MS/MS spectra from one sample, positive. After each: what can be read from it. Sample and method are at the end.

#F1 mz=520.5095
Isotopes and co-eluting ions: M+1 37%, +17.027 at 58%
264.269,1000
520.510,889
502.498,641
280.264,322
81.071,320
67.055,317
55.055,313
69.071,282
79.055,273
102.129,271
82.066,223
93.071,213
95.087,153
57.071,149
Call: Ion formula C34H66NO2+; adduct and structure open. Observed at 581 s. CE 40.
Assigned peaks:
  520.510 precursor
  280.264 C18H34NO+
  102.129 C6H16N+
  95.087 C7H11+
  93.071 C7H9+
  82.066 C5H8N+
  81.071 C6H9+
  79.055 C6H7+
  69.071 C5H9+
  67.055 C5H7+
  57.071 C4H9+
  55.055 C4H7+

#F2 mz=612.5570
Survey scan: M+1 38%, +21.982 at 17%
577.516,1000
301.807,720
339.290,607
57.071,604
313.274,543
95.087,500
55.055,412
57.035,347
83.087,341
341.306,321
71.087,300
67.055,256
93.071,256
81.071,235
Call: Ion formula C37H74NO5+; adduct and structure open. Class: Glycerolipids. Observed at 581 s. CE 40.
Assigned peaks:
  341.306 C21H41O3+
  95.087 C7H11+
  93.071 C7H9+
  83.087 C6H11+
  81.071 C6H9+
  71.087 C5H11+
  67.055 C5H7+
  57.071 C4H9+
  57.035 C3H5O+
  55.055 C4H7+

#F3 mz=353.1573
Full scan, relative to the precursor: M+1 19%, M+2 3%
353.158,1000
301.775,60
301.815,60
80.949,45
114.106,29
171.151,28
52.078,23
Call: Ion formula C16H26NaO7+; adduct and structure open. Another ion of the same compound would help confirm this. Observed at 582 s. CE 40.

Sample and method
Acquired on: Thermo Q Exactive HF hybrid Orbitrap
This injection: run type: blank
Title: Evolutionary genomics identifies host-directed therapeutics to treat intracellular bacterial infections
